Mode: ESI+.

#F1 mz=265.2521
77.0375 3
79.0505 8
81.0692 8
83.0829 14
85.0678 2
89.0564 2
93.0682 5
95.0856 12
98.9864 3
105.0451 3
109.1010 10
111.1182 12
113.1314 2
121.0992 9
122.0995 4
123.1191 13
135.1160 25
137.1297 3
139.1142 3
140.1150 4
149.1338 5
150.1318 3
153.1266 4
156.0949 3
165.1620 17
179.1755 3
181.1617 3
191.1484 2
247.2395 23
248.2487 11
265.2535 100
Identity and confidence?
Ion formula C18H33O+; adduct and structure open. Retention time: 8.7 min.

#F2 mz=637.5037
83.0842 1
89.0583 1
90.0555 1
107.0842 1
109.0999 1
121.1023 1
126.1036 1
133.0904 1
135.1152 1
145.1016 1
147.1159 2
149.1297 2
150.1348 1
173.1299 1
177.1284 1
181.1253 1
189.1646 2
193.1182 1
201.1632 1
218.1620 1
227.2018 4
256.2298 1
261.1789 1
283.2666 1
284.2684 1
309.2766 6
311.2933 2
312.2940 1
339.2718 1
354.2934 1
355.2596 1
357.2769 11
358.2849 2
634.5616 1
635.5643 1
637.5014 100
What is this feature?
By mass alone: 147.1159 C11H15+. Retention time: 9.0 min.

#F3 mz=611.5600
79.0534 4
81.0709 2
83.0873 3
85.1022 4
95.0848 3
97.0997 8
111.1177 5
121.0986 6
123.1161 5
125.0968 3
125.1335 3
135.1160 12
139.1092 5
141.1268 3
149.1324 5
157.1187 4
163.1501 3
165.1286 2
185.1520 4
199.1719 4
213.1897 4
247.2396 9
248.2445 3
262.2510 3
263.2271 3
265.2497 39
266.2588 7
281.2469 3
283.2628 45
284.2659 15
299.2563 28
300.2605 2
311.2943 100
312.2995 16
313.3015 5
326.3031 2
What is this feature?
Ion formula probably C38H75O5+. This ion alone may not settle the call. Confidence 0.74. Retention time: 9.3 min.
Peaks: m/z 79.0534 C6H7+; m/z 123.1161 C9H15+; m/z 135.1160 C10H15+; m/z 149.1324 C11H17+; m/z 283.2628 C18H35O2+; m/z 299.2563 C18H35O3+; m/z 311.2943 C20H39O2+

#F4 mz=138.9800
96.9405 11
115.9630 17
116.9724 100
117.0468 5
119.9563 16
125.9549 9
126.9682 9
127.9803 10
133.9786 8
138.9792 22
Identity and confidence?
Reads as inorganic or metal-containing ion. Confidence 0.80. Retention time: 10.2 min.

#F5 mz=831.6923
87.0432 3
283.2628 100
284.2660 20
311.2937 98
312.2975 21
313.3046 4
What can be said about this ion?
Ion formula probably C48H95O10+. This ion alone may not settle the call. Confidence 0.51. Retention time: 11.9 min.
Peaks: m/z 283.2628 C18H35O2+; m/z 311.2937 C20H39O2+

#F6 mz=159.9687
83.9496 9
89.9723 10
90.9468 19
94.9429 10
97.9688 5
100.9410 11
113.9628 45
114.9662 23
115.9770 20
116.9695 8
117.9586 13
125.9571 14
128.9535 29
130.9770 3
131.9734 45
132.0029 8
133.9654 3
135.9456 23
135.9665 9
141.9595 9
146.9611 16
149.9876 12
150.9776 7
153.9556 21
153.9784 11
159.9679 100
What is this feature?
Reads as inorganic or metal-containing ion. Confidence 0.65. Retention time: 12.6 min.

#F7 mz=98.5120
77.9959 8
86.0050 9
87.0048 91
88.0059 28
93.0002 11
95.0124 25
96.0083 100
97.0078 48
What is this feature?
Unassigned. Retention time: 12.7 min.

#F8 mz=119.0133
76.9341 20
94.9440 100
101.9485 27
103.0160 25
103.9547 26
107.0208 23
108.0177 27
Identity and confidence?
Reads as inorganic or metal-containing ion. Confidence 0.65. Retention time: 12.8 min.

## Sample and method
Organism or sample type: Homo sapiens
Acquired on: maXis
Study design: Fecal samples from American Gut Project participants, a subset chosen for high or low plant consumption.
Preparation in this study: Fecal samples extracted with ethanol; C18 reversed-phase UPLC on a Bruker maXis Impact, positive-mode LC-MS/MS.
This injection: material: feces; extract: ethanol; method: C18 RP-UPLC, Bruker maXis Impact, positive mode
Title: AGP high/low plant consumption subset
MassIVE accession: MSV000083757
